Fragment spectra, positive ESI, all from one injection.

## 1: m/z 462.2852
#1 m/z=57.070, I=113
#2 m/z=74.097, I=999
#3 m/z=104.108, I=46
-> Ion formula probably C26H40NO6+. A better scan would help confirm this. Confidence 0.73. RT = 8.1 min.
Peak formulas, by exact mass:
- 57.070 C4H9+

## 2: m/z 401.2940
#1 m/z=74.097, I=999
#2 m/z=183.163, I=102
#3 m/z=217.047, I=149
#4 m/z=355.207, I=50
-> Low-mass fragments fit 74.097 C4H12N+. Formula candidates: C28H37N2+, score 0.10. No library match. RT = 8.1 min

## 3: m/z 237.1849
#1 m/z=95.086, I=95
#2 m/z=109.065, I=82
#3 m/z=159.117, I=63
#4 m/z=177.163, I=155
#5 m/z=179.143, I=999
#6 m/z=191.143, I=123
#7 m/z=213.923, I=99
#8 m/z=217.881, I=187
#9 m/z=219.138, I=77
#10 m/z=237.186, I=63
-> C15H25O2+; most likely C15H24O2 as [M+H]+. No structure assigned. Confidence 0.85. RT = 7.9 min.
Peak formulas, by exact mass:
- 95.086 C7H11+
- 109.065 C7H9O+
- 159.117 C12H15+
- 177.163 C13H21+
- 179.143 C12H19O+
- 191.143 C13H19O+
- 237.186 C15H25O2+ precursor

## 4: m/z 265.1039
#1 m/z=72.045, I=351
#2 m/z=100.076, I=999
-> Low-mass fragments fit 100.076 C5H10NO+, 72.045 C3H6NO+. Formula candidates: C10H21N2O2S2+, score 0.31. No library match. RT = 8.0 min

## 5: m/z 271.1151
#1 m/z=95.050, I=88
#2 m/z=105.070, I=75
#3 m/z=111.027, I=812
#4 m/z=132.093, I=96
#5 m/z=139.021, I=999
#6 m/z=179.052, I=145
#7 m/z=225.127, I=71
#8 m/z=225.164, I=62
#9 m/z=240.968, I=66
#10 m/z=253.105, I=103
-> C17H19OS+; most likely C17H18OS as [M+H]+. No structure assigned. Confidence 0.79. RT = 8.1 min.
Peak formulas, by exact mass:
- 95.050 C6H7O+
- 105.070 C8H9+
- 111.027 C6H7S+
- 139.021 C7H7OS+
- 179.052 C10H11OS+
- 225.127 C16H17O+
- 253.105 C17H17S+

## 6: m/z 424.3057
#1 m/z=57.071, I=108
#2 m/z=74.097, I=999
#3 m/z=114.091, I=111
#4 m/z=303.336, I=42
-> Ion formula probably C24H42NO5+. Confidence 0.72. RT = 8.2 min.
Peak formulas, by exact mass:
- 57.071 C4H9+
- 74.097 C4H12N+
- 114.091 C6H12NO+

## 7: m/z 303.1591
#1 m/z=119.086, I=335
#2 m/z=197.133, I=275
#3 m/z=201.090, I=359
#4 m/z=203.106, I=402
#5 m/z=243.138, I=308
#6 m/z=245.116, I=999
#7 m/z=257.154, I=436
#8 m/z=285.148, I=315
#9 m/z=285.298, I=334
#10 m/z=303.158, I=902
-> Precursor loses H2O to 285.148, CH2O2 to 257.154, C2H4O2 to 243.138. Low-mass fragments fit 119.086 C9H11+. Formula: undetermined. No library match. RT = 8.1 min

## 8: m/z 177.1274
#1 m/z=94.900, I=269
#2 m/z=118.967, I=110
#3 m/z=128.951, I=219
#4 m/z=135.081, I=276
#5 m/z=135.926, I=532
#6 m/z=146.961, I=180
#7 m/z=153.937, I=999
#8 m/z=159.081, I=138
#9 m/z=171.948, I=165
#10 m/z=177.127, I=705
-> C12H17O+; most likely C12H16O as [M+H]+. No structure assigned. Some main peaks are unassigned, so the spectrum may be mixed. RT = 7.9 min

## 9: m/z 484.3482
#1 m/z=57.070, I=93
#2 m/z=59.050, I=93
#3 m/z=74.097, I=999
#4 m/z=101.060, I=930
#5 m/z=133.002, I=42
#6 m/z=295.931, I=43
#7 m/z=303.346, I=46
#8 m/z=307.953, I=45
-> Formula candidates: C23H50NO9+, score 0.53. Under C23H50NO9+: fragment formulas: 101.060 C5H9O2+, 59.050 C3H7O+, 57.070 C4H9+. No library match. RT = 8.0 min

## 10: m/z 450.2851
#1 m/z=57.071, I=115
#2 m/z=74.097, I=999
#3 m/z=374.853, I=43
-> Low-mass fragments fit 74.097 C4H12N+. Formula candidates: C25H40NO6+, score 0.25. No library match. RT = 8.1 min

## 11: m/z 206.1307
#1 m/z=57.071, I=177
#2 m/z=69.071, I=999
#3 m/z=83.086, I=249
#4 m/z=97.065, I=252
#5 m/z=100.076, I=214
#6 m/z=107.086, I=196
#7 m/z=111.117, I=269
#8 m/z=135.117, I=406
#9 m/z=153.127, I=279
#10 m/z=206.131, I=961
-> Low-mass fragments fit 135.117 C10H15+, 111.117 C8H15+, 107.086 C8H11+, 100.076 C5H10NO+, 97.065 C6H9O+, 83.086 C6H11+. Formula: undetermined. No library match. RT = 7.9 min

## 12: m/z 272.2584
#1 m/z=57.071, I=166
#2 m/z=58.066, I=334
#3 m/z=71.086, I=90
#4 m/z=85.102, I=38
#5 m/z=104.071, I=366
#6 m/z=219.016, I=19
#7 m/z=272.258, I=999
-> [M+H]+ of C16H33NO2; probably 2-(Dodecyldimethylammonio)acetate, CCCCCCCCCCCC[N+](C)(C)CC(=O)[O-] or a near isomer. Confidence 0.82. RT = 8.1 min.
Possible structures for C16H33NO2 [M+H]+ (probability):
- 2-(Dodecyldimethylammonio)acetate, CCCCCCCCCCCC[N+](C)(C)CC(=O)[O-], p=0.82
- not listed, p=0.18
Peak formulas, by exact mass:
- 57.071 C4H9+
- 58.066 C3H8N+
- 71.086 C5H11+
- 85.102 C6H13+
- 104.071 C4H10NO2+
- 272.258 C16H34NO2+ precursor

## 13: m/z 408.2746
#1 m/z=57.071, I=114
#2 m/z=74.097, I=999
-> Ion formula probably C23H38NO5+. A better scan would help confirm this. Confidence 0.77. RT = 8.1 min.
Peak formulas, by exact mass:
- 57.071 C4H9+
- 74.097 C4H12N+

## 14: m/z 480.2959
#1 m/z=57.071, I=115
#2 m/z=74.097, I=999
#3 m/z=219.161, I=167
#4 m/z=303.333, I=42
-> Ion formula probably C26H42NO7+. A better scan would help confirm this. Confidence 0.70. RT = 7.9 min.
Peak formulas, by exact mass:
- 57.071 C4H9+
- 74.097 C4H12N+

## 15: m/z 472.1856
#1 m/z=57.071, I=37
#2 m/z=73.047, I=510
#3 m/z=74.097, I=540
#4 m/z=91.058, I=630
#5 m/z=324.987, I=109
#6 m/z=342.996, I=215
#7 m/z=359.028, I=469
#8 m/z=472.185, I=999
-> Likely metal adduct ion. Confidence 0.95. RT = 8.1 min

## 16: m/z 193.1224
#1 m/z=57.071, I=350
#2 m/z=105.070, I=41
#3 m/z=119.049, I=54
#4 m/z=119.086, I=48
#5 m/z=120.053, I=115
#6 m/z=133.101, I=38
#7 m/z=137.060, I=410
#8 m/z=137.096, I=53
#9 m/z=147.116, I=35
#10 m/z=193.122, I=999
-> C12H17O2+; most likely C12H16O2 as [M+H]+. No structure assigned. Confidence 0.73. RT = 8.1 min.
Peak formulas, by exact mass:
- 57.071 C4H9+
- 105.070 C8H9+
- 119.049 C8H7O+
- 119.086 C9H11+
- 133.101 C10H13+
- 137.060 C8H9O2+
- 137.096 C9H13O+
- 147.116 C11H15+
- 193.122 C12H17O2+ precursor

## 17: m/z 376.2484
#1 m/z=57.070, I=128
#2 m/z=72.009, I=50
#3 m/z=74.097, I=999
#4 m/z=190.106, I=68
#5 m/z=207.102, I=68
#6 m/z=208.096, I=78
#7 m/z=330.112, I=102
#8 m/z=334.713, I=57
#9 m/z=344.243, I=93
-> Ion formula probably C22H34NO4+. Confidence 0.84. RT = 8.1 min.
Peak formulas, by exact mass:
- 57.070 C4H9+
- 72.009 C2H2NO2+
- 74.097 C4H12N+
- 207.102 C12H15O3+

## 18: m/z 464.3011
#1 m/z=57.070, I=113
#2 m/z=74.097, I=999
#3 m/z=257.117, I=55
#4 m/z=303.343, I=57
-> Ion formula probably C26H42NO6+. A better scan would help confirm this. Confidence 0.78. RT = 8.0 min.
Peak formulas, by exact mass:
- 57.070 C4H9+
- 74.097 C4H12N+

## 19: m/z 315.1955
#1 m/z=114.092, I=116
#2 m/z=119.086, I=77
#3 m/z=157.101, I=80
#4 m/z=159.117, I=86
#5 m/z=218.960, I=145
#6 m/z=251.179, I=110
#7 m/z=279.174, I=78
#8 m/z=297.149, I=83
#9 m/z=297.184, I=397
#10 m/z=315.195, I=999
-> Ion formula C20H27O3+; adduct and structure open. Confidence 1.00. RT = 8.1 min.
Peak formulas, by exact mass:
- 119.086 C9H11+
- 157.101 C12H13+
- 159.117 C12H15+
- 251.179 C19H23+
- 315.195 C20H27O3+ precursor

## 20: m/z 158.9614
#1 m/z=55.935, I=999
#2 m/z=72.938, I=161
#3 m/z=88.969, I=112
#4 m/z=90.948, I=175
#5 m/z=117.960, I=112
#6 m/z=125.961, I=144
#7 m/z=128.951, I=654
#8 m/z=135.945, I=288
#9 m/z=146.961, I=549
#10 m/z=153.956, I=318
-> Likely inorganic or metal-containing ion. Confidence 0.80. RT = 7.9 min

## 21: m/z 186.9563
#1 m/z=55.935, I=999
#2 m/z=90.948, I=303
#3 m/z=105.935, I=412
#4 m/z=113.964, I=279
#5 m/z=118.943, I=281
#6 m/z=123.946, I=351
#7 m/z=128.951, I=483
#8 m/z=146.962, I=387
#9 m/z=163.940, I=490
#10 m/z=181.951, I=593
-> Likely inorganic or metal-containing ion. Confidence 0.80. RT = 8.2 min

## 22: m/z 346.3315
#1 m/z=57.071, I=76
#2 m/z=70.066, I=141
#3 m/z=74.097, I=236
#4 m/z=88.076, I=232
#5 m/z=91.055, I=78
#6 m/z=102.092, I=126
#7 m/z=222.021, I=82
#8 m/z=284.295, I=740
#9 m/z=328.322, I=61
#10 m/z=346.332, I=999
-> Tentatively 2-[2-(2-hydroxyethoxy)ethyl-tetradecylamino]ethanol, CCCCCCCCCCCCCCN(CCO)CCOCCO or a related isomer (C20H43NO3, [M+H]+). Confidence 0.51. RT = 8.2 min.
Possible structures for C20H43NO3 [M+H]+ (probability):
- 2-[2-(2-hydroxyethoxy)ethyl-tetradecylamino]ethanol, CCCCCCCCCCCCCCN(CCO)CCOCCO, p=0.51
- not listed, p=0.49
Peak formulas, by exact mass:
- 57.071 C4H9+
- 70.066 C4H8N+
- 74.097 C4H12N+
- 88.076 C4H10NO+
- 91.055 C7H7+
- 102.092 C5H12NO+
- 284.295 C18H38NO+
- 328.322 C20H42NO2+
- 346.332 C20H44NO3+ precursor

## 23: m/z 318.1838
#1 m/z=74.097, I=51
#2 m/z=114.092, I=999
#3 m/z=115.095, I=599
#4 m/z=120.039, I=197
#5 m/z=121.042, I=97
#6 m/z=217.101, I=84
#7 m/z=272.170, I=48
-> Low-mass fragments fit 114.092 C6H12NO+, 74.097 C4H12N+. Formula: undetermined. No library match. RT = 8.0 min

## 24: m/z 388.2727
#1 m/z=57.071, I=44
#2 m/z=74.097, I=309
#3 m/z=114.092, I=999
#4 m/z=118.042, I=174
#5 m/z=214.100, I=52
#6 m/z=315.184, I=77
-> Low-mass fragments fit 114.092 C6H12NO+, 74.097 C4H12N+. Formula: undetermined. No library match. RT = 8.0 min

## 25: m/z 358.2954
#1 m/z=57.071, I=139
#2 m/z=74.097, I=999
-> Ion formula probably C20H40NO4+. Confidence 0.88. RT = 8.1 min.
Peak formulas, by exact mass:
- 57.071 C4H9+
- 74.097 C4H12N+

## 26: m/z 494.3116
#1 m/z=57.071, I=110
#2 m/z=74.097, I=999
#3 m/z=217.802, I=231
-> Ion formula probably C27H44NO7+. This ion alone may not settle the call. Confidence 0.75. RT = 8.2 min.
Peak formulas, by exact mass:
- 57.071 C4H9+
- 74.097 C4H12N+

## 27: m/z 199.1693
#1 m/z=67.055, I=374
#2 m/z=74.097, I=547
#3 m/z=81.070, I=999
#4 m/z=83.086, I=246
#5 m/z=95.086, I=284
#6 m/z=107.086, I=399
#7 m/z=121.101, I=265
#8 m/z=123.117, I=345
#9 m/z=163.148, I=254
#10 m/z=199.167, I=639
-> Precursor loses 2 H2O to 163.148. Low-mass fragments fit 123.117 C9H15+, 95.086 C7H11+, 83.086 C6H11+, 81.070 C6H9+, 67.055 C5H7+. Formula: undetermined. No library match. RT = 7.9 min

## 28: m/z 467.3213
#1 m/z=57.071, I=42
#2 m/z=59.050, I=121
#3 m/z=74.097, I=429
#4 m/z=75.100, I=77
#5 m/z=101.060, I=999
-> Low-mass fragments fit 101.060 C5H9O2+, 74.097 C4H12N+. Formula: undetermined. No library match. RT = 7.9 min

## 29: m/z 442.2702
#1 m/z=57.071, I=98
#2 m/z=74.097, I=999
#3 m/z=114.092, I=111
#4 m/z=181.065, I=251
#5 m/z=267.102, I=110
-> Low-mass fragments fit 114.092 C6H12NO+, 74.097 C4H12N+. Formula: undetermined. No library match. RT = 7.9 min

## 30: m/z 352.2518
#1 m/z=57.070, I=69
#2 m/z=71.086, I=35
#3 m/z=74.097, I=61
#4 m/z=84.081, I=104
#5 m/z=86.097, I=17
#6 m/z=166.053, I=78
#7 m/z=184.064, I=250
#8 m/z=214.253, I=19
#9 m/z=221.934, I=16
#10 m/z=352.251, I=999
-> Ion formula C17H38NO4S+; adduct and structure open. Confidence 0.99. RT = 8.1 min.
Possible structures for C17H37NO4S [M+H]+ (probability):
- dodecyl-(2-hydroxy-3-sulfopropyl)-dimethylazanium, CCCCCCCCCCCC[N+](C)(C)CC(O)CS(=O)(=O)[O-], p=0.30
- not listed, p=0.70
Peak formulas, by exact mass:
- 57.070 C4H9+
- 71.086 C5H11+
- 74.097 C4H12N+
- 84.081 C5H10N+
- 86.097 C5H12N+
- 166.053 C5H12NO3S+
- 184.064 C5H14NO4S+
- 214.253 C14H32N+
- 352.251 C17H38NO4S+ precursor

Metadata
Source given for the study: environmental samples
Acquired on: Q Exactive
Study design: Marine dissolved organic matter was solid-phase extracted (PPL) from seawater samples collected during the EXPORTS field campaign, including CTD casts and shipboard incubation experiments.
Setting: shipboard incubation experiment
Material: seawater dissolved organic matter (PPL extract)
Method: LC-MS/MS positive mode, Q Exactive
Project: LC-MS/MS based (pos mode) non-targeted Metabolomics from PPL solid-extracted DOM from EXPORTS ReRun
